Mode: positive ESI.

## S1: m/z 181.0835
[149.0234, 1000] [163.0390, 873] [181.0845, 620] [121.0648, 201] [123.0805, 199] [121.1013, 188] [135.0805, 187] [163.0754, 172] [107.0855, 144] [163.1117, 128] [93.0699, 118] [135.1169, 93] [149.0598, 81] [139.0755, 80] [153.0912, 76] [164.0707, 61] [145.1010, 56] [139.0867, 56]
Ion formula probably C8H14NaO3+. The call may need more than this one scan. Much of the strong signal is not assigned to this ion. Retention 12.5 min.

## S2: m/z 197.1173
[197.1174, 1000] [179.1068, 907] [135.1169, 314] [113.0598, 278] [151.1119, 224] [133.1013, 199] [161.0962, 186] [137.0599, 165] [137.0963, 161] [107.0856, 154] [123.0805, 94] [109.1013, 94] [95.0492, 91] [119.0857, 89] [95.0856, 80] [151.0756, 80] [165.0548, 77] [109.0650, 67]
[M+H]+ of C11H16O3, probably Loliolide, CC1(C)CC(O)CC2(C)OC(=O)C=C12. Confidence 0.82. Retention 12.7 min.
Structure candidates for C11H16O3 [M+H]+, most likely first: Loliolide, CC1(C)CC(O)CC2(C)OC(=O)C=C12 0.82; other 0.18
Peaks: 197.1174 C11H17O3+ precursor; 179.1068 C11H15O2+ loss of H2O; 161.0962 C11H13O+ loss of 2 H2O; 151.1119 C10H15O+ loss of CH2O2; 151.0756 C9H11O2+ loss of C2H6O; 137.0963 C9H13O+ loss of C2H4O2; 137.0599 C8H9O2+ loss of C3H8O; 135.1169 C10H15+ loss of CH2O3; 133.1013 C10H13+ loss of CH2O2 + H2O; 123.0805 C8H11O+ loss of C3H6O2; 119.0857 C9H11+ loss of C2H6O3; 113.0598 C6H9O2+ loss of C5H8O; 109.1013 C8H13+ loss of C3H4O3; 109.0650 C7H9O+ loss of C4H8O2; 107.0856 C8H11+ loss of C3H6O3; 95.0856 C7H11+ loss of C4H6O3; 95.0492 C6H7O+ loss of C5H10O2

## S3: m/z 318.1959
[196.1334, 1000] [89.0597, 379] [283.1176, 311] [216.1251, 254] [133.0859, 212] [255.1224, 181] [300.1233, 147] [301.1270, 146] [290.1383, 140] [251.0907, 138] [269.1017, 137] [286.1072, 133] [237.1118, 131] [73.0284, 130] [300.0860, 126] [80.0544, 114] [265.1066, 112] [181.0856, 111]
Reads as calcium adduct ion (CaC14H32NO4+). Confidence 0.54. Retention 12.4 min.

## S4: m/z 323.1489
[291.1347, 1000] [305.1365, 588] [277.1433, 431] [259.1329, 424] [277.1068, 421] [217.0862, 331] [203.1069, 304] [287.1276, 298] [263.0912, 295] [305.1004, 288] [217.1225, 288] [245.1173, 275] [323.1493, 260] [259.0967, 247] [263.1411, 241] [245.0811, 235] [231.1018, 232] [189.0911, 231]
C17H23O6+; most likely C17H22O6 as [M+H]+. No structure assigned. Confidence 0.86. Retention 12.7 min.
Peaks: 323.1493 C17H23O6+ precursor; 287.1276 C17H19O4+ loss of 2 H2O; 277.1433 C16H21O4+ loss of CH2O2; 277.1068 C15H17O5+ loss of C2H6O; 263.0912 C14H15O5+ loss of C3H8O; 259.1329 C16H19O3+ loss of CH2O2 + H2O; 259.0967 C15H15O4+ loss of C2H8O2; 245.1173 C15H17O3+ loss of C2H6O3; 245.0811 C14H13O4+ loss of C3H10O2; 231.1018 C14H15O3+ loss of C3H8O3; 217.1225 C14H17O2+ loss of C3H6O4; 217.0862 C13H13O3+ loss of C4H10O3; 203.1069 C13H15O2+ loss of C4H8O4; 189.0911 C12H13O2+ loss of C5H10O4

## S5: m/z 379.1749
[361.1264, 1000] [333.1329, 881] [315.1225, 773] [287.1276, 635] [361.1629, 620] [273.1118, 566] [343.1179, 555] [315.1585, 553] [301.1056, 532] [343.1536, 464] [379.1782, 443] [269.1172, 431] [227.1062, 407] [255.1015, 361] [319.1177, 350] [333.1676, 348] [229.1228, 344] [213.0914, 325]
C20H27O7+; most likely C20H26O7 as [M+H]+. No structure assigned. Confidence 0.92. Retention 12.8 min.
Peaks: 379.1782 C20H27O7+ precursor; 343.1536 C20H23O5+ loss of 2 H2O; 333.1329 C18H21O6+ loss of C2H6O; 319.1177 C17H19O6+ loss of C3H8O; 315.1585 C19H23O4+ loss of CH2O2 + H2O; 315.1225 C18H19O5+ loss of C2H8O2; 287.1276 C17H19O4+ loss of C3H8O3; 273.1118 C16H17O4+ loss of C4H10O3; 269.1172 C17H17O3+ loss of C3H10O4; 229.1228 C15H17O2+ loss of C5H10O5; 227.1062 C15H15O2+ loss of C5H12O5; 213.0914 C14H13O2+ loss of C6H14O5

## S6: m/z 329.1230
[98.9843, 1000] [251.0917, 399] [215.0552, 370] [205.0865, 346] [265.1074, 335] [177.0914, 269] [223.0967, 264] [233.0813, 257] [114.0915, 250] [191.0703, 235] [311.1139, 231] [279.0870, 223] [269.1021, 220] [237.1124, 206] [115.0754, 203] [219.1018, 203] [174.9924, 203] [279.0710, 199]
C15H21O8+; most likely C15H20O8 as [M+H]+. No structure assigned. Confidence 0.93. Retention 12.5 min.
Peaks: 279.0870 C14H15O6+ loss of CH6O2; 269.1021 C13H17O6+ loss of C2H4O2; 265.1074 C14H17O5+ loss of CH2O2 + H2O; 251.0917 C13H15O5+ loss of C2H6O3; 237.1124 C13H17O4+ loss of C2H4O4; 233.0813 C13H13O4+ loss of C2H8O4; 223.0967 C12H15O4+ loss of C3H6O4; 219.1018 C13H15O3+ loss of C2H6O5; 215.0552 C9H11O6+ loss of C6H10O2; 205.0865 C12H13O3+ loss of C3H8O5; 191.0703 C11H11O3+ loss of C4H10O5; 177.0914 C11H13O2+ loss of C4H8O6; 115.0754 C6H11O2+

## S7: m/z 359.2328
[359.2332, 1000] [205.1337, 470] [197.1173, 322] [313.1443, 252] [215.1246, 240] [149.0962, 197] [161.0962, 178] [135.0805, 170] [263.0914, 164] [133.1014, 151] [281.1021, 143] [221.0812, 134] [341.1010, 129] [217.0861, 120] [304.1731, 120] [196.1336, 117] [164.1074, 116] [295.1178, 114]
Ion formula probably C21H31N2O3+. Confidence 0.56. Retention 12.5 min.
Peaks: 359.2332 C21H31N2O3+ precursor; 217.0861 C13H13O3+ loss of C8H18N2; 205.1337 C12H17N2O+ loss of C9H14O2; 197.1173 C11H17O3+ loss of C10H14N2; 196.1336 C11H18NO2+ loss of C10H13NO; 164.1074 C10H14NO+ loss of C11H17NO2; 161.0962 C11H13O+ loss of C10H18N2O2; 149.0962 C10H13O+; 135.0805 C9H11O+; 133.1014 C10H13+

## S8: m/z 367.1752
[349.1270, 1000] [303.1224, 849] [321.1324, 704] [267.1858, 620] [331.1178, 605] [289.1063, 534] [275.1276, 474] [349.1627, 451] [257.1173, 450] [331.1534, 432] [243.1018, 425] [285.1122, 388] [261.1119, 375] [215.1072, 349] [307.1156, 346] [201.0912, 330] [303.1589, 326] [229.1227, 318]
C19H27O7+; most likely C19H26O7 as [M+H]+. No structure assigned. Confidence 0.86. Retention 12.6 min.
Peaks: 331.1534 C19H23O5+ loss of 2 H2O; 303.1589 C18H23O4+ loss of CH2O2 + H2O; 303.1224 C17H19O5+ loss of C2H8O2; 289.1063 C16H17O5+ loss of C3H10O2; 285.1122 C17H17O4+ loss of C2H10O3; 275.1276 C16H19O4+ loss of C3H8O3; 261.1119 C15H17O4+ loss of C4H10O3; 257.1173 C16H17O3+ loss of C3H10O4; 229.1227 C15H17O2+ loss of C4H10O5; 215.1072 C14H15O2+ loss of C5H12O5; 201.0912 C13H13O2+ loss of C6H14O5

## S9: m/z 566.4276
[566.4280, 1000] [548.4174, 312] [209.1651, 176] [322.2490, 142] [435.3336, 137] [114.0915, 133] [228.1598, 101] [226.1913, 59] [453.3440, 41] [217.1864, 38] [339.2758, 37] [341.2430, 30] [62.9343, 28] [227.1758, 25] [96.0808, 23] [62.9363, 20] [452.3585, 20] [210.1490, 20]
Tentatively O=C1CCCCCNC(=O)CCCCCNC(=O)CCCCCNC(=O)CCCCCNC(=O)CCCCCN1 (C30H55N5O5, [M+H]+). Confidence 0.57. Retention 12.5 min.
Structure candidates for C30H55N5O5 [M+H]+, most likely first: O=C1CCCCCNC(=O)CCCCCNC(=O)CCCCCNC(=O)CCCCCNC(=O)CCCCCN1 0.57; other 0.43
Peaks: 566.4280 C30H56N5O5+ precursor; 548.4174 C30H54N5O4+ loss of H2O; 453.3440 C24H45N4O4+ loss of C6H11NO; 452.3585 C24H46N5O3+ loss of C6H10O2; 435.3336 C24H43N4O3+ loss of C6H13NO2; 341.2430 C18H33N2O4+; 339.2758 C18H35N4O2+; 322.2490 C18H32N3O2+; 228.1598 C12H22NO3+; 227.1758 C12H23N2O2+; 226.1913 C12H24N3O+; 210.1490 C12H20NO2+; 209.1651 C12H21N2O+; 114.0915 C6H12NO+; 96.0808 C6H10N+

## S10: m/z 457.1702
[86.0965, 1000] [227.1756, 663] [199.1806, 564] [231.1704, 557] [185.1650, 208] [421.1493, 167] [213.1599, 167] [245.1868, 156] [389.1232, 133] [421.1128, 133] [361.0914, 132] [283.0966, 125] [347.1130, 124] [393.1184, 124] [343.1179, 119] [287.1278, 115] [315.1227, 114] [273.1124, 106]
Precursor loses 2 H2O to 421.1493. Low-mass fragments fit 86.0965 C5H12N+. Possible markers: 86.0965 (leucine or isoleucine immonium). Retention 12.5 min.

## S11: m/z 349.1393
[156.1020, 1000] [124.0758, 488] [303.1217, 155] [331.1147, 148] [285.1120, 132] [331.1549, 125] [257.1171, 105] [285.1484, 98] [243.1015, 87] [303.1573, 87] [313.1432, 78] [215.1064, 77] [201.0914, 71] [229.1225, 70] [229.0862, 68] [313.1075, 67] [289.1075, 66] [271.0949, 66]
C17H21N2O6+; most likely C17H20N2O6 as [M+H]+. No structure assigned. Confidence 0.87. Retention 12.5 min.
Peaks: 289.1075 C16H17O5+ loss of CH4N2O; 257.1171 C16H17O3+ loss of CH4N2O3; 243.1015 C15H15O3+ loss of C2H6N2O3; 229.1225 C15H17O2+ loss of C2H4N2O4; 229.0862 C14H13O3+ loss of C3H8N2O3; 215.1064 C14H15O2+ loss of C3H6N2O4; 201.0914 C13H13O2+ loss of C4H8N2O4; 156.1020 C8H14NO2+ loss of C9H7NO4; 124.0758 C7H10NO+

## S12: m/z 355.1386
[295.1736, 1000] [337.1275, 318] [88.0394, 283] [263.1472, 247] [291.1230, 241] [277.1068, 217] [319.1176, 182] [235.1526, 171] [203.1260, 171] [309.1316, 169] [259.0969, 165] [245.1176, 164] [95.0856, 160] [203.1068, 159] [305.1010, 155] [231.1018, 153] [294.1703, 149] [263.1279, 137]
C17H23O8+; most likely C17H22O8 as [M+H]+. No structure assigned. Retention 12.6 min.

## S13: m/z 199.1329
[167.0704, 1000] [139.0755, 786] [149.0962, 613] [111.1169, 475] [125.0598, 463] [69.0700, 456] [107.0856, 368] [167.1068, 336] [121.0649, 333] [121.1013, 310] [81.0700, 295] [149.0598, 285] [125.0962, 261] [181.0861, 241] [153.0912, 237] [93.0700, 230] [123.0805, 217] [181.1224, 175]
Composition C11H19O3+; not identified further. Confidence 1.00. Retention 12.7 min.
Peaks: 181.1224 C11H17O2+ loss of H2O; 167.1068 C10H15O2+ loss of CH4O; 153.0912 C9H13O2+ loss of C2H6O; 149.0962 C10H13O+ loss of CH6O2; 139.0755 C8H11O2+ loss of C3H8O; 125.0962 C8H13O+ loss of C3H6O2; 125.0598 C7H9O2+ loss of C4H10O; 123.0805 C8H11O+ loss of C3H8O2; 121.1013 C9H13+ loss of C2H6O3; 121.0649 C8H9O+ loss of C3H10O2; 111.1169 C8H15+ loss of C3H4O3; 107.0856 C8H11+ loss of C3H8O3; 93.0700 C7H9+ loss of C4H10O3; 81.0700 C6H9+ loss of C5H10O3; 69.0700 C5H9+ loss of C6H10O3

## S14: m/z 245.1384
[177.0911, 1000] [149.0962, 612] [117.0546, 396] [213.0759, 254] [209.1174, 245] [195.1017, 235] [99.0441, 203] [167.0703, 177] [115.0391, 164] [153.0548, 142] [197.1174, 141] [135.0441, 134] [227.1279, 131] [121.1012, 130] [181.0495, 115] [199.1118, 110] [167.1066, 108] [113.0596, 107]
C12H21O5+; most likely C12H20O5 as [M+H]+. No structure assigned. Confidence 0.86. Retention 12.8 min.
Peaks: 227.1279 C12H19O4+ loss of H2O; 209.1174 C12H17O3+ loss of 2 H2O; 197.1174 C11H17O3+ loss of CH4O2; 195.1017 C11H15O3+ loss of CH6O2; 177.0911 C11H13O2+ loss of CH8O3; 167.1066 C10H15O2+ loss of C2H6O3; 167.0703 C9H11O3+ loss of C3H10O2; 149.0962 C10H13O+ loss of C2H8O4; 121.1012 C9H13+ loss of C3H8O5; 117.0546 C5H9O3+ loss of C7H12O2; 115.0391 C5H7O3+ loss of C7H14O2; 113.0596 C6H9O2+ loss of C6H12O3; 99.0441 C5H7O2+ loss of C7H14O3

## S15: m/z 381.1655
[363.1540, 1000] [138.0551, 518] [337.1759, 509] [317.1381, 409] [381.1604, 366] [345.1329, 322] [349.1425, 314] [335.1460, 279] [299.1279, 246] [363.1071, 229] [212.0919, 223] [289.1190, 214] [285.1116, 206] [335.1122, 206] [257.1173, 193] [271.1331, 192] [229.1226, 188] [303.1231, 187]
Ion formula probably C18H25N2O7+. Confidence 0.75. Retention 12.7 min.
Peaks: 337.1759 C17H25N2O5+ loss of CO2; 335.1122 C17H19O7+ loss of CH6N2; 303.1231 C17H19O5+ loss of CH6N2O2; 289.1190 C15H17N2O4+ loss of C3H8O3; 285.1116 C17H17O4+ loss of CH8N2O3; 271.1331 C17H19O3+ loss of CH6N2O4; 257.1173 C16H17O3+ loss of C2H8N2O4; 229.1226 C15H17O2+ loss of C3H8N2O5; 212.0919 C10H14NO4+ loss of C8H11NO3; 138.0551 C7H8NO2+

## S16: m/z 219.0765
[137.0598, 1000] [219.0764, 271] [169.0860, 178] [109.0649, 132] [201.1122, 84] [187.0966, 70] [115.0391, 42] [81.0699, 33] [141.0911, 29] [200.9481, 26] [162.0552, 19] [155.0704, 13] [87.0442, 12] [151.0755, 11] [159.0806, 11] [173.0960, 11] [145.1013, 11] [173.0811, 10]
Low-mass fragments fit 169.0860 C9H13O3+, 137.0598 C8H9O2+, 109.0649 C7H9O+. Retention 12.5 min.

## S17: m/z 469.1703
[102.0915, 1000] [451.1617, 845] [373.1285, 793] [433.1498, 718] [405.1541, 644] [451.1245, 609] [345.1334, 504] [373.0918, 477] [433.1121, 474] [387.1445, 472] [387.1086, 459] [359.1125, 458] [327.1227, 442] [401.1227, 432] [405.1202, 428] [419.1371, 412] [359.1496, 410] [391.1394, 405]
C22H29O11+; most likely C22H28O11 as [M+H]+. No structure assigned. Confidence 0.78. Retention 12.5 min.
Peaks: 433.1498 C22H25O9+ loss of 2 H2O; 405.1541 C21H25O8+ loss of CH2O2 + H2O; 401.1227 C21H21O8+ loss of CH8O3; 391.1394 C20H23O8+ loss of C2H6O3; 387.1445 C21H23O7+ loss of CH6O4; 387.1086 C20H19O8+ loss of C2H10O3; 373.1285 C20H21O7+ loss of C2H8O4; 373.0918 C19H17O8+ loss of C3H12O3; 359.1496 C20H23O6+ loss of C2H6O5; 359.1125 C19H19O7+ loss of C3H10O4; 345.1334 C19H21O6+ loss of C3H8O5; 327.1227 C19H19O5+ loss of C3H10O6

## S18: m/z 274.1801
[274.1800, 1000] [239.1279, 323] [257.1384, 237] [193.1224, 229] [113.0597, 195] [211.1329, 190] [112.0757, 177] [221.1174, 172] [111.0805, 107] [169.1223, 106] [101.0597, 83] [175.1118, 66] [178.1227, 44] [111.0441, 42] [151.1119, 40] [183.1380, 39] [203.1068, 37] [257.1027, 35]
Ion formula probably C17H24NO2+. Confidence 0.82. Retention 12.8 min.
Peaks: 274.1800 C17H24NO2+ precursor; 203.1068 C13H15O2+ loss of C4H9N; 193.1224 C12H17O2+ loss of C5H7N; 183.1380 C11H19O2+ loss of C6H5N; 178.1227 C11H16NO+ loss of C6H8O; 175.1118 C12H15O+ loss of C5H9NO; 169.1223 C10H17O2+ loss of C7H7N; 151.1119 C10H15O+ loss of C7H9NO; 113.0597 C6H9O2+ loss of C11H15N; 112.0757 C6H10NO+ loss of C11H14O; 111.0805 C7H11O+ loss of C10H13NO; 111.0441 C6H7O2+ loss of C11H17N; 101.0597 C5H9O2+ loss of C12H15N

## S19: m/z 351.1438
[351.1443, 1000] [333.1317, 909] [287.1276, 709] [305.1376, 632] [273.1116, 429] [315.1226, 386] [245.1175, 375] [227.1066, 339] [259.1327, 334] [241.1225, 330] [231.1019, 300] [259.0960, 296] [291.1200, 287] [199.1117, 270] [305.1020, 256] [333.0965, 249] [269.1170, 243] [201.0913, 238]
C18H23O7+; most likely C18H22O7 as [M+H]+. No structure assigned. Confidence 0.95. Retention 12.8 min.
Peaks: 351.1443 C18H23O7+ precursor; 315.1226 C18H19O5+ loss of 2 H2O; 305.1376 C17H21O5+ loss of CH2O2; 305.1020 C16H17O6+ loss of C2H6O; 287.1276 C17H19O4+ loss of CH2O2 + H2O; 273.1116 C16H17O4+ loss of C2H6O3; 269.1170 C17H17O3+ loss of CH6O4; 259.1327 C16H19O3+ loss of C2H4O4; 259.0960 C15H15O4+ loss of C3H8O3; 245.1175 C15H17O3+ loss of C3H6O4; 241.1225 C16H17O2+ loss of C2H6O5; 231.1019 C14H15O3+ loss of C4H8O4; 227.1066 C15H15O2+ loss of C3H8O5; 201.0913 C13H13O2+ loss of C5H10O5; 199.1117 C14H15O+ loss of C4H8O6

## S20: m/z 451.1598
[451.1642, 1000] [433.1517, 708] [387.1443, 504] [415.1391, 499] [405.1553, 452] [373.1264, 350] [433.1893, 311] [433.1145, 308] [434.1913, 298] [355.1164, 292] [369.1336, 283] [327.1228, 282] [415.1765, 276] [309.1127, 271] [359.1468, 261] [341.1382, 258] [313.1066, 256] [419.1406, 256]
Precursor loses 2 H2O to 415.1391, CH2O2 to 405.1553, CH2O2 + H2O to 387.1443. Retention 12.8 min.

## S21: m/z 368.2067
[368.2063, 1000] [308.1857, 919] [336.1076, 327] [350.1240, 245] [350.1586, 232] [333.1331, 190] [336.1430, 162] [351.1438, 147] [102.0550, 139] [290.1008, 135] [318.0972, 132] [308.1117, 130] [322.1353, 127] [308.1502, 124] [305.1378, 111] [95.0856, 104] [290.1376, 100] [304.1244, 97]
C19H30NO6+; most likely C19H29NO6 as [M+H]+. No structure assigned. Retention 12.7 min.

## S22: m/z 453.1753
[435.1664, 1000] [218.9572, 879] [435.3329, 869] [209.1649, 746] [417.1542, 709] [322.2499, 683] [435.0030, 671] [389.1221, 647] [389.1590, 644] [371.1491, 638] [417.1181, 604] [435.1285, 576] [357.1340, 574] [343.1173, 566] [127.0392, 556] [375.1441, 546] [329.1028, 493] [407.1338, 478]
C22H29O10+; most likely C22H28O10 as [M+H]+. No structure assigned. Confidence 0.80. Retention 12.5 min.
Peaks: 435.1664 C22H27O9+ loss of H2O; 417.1542 C22H25O8+ loss of 2 H2O; 407.1338 C20H23O9+ loss of C2H6O; 389.1590 C21H25O7+ loss of CH2O2 + H2O; 375.1441 C20H23O7+ loss of C2H6O3; 371.1491 C21H23O6+ loss of CH6O4; 357.1340 C20H21O6+ loss of C2H8O4; 343.1173 C19H19O6+ loss of C3H10O4; 127.0392 C6H7O3+

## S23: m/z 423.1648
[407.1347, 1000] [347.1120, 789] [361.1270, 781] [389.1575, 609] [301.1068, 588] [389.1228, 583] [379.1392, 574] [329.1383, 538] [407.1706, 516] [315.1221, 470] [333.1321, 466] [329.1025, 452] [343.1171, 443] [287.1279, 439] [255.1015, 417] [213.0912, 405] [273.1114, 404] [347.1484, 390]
Ion formula probably C21H27O9+. Confidence 0.52. Retention 12.8 min.
Peaks: 407.1347 C20H23O9+ loss of CH4; 389.1228 C20H21O8+ loss of CH6O; 379.1392 C19H23O8+ loss of C2H4O; 347.1484 C19H23O6+ loss of C2H4O3; 347.1120 C18H19O7+ loss of C3H8O2; 343.1171 C19H19O6+ loss of C2H8O3; 329.1383 C19H21O5+ loss of C2H6O4; 329.1025 C18H17O6+ loss of C3H10O3; 315.1221 C18H19O5+ loss of C3H8O4; 301.1068 C17H17O5+ loss of C4H10O4; 287.1279 C17H19O4+ loss of C4H8O5; 273.1114 C16H17O4+ loss of C5H10O5; 255.1015 C16H15O3+ loss of C5H12O6; 213.0912 C14H13O2+

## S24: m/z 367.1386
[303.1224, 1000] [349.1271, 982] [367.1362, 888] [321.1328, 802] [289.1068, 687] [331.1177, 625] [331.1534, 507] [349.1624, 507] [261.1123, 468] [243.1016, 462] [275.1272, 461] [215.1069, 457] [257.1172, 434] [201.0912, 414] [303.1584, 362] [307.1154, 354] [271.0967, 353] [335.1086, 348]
Precursor loses H2O to 349.1271, 2 H2O to 331.1177, CH2O2 to 321.1328, CH2O2 + H2O to 303.1224. Retention 12.8 min.

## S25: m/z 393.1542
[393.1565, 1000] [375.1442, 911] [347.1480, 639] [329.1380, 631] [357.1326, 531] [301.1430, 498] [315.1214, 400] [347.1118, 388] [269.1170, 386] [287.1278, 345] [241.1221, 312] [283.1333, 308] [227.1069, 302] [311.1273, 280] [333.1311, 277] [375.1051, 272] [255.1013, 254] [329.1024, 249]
C20H25O8+; most likely C20H24O8 as [M+H]+. No structure assigned. Confidence 0.89. Retention 12.8 min.
Peaks: 393.1565 C20H25O8+ precursor; 375.1442 C20H23O7+ loss of H2O; 357.1326 C20H21O6+ loss of 2 H2O; 347.1118 C18H19O7+ loss of C2H6O; 329.1380 C19H21O5+ loss of CH2O2 + H2O; 329.1024 C18H17O6+ loss of C2H8O2; 311.1273 C19H19O4+ loss of CH6O4; 301.1430 C18H21O4+ loss of C2H4O4; 287.1278 C17H19O4+ loss of C3H6O4; 283.1333 C18H19O3+ loss of C2H6O5; 269.1170 C17H17O3+ loss of C3H8O5; 255.1013 C16H15O3+ loss of C4H10O5; 241.1221 C16H17O2+ loss of C4H8O6; 227.1069 C15H15O2+ loss of C5H10O6

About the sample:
Listed for the study as a whole: Synechococcus, environmental samples
Instrument: Q Exactive HF
Preparation in this study: Extracts analysed by reversed-phase LC-MS/MS on a Q Exactive HF in positive mode; triplicate injections.
Run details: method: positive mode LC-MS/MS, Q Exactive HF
Data set: DOM Interlab-LCMS 2021 - Lab24
Tags: InterLab Study, DOM
